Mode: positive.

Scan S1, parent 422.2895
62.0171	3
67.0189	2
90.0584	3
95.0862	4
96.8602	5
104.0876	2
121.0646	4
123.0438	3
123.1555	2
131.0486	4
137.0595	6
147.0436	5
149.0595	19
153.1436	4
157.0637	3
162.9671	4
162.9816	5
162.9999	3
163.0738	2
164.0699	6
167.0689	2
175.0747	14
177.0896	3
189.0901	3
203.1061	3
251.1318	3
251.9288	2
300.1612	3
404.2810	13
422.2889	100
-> Precursor loses H2O to 404.2810. Small ions: 95.0862 C7H11+, 67.0189 C4H3O+.

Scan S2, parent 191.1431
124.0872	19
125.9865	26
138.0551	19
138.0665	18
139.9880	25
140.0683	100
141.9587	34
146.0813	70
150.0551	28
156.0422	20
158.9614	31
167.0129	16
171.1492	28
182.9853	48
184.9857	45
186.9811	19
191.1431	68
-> Ion formula C13H19O+; adduct and structure open. This scan alone may not settle the call. Some main peaks are unassigned, so the spectrum may be mixed.

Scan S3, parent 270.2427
72.0819	85	C4H10N+
81.0708	10	C6H9+
96.8576	2
96.8636	4
98.0804	2
98.0969	4	C6H12N+
108.9000	2
123.1175	21	C9H15+
136.1359	3
153.1404	4
153.1517	3
162.9804	11
163.0075	2
167.2185	2
193.0021	2
270.2436	100	precursor
-> C16H32NO2+; most likely C16H31NO2 as [M+H]+. No structure assigned.
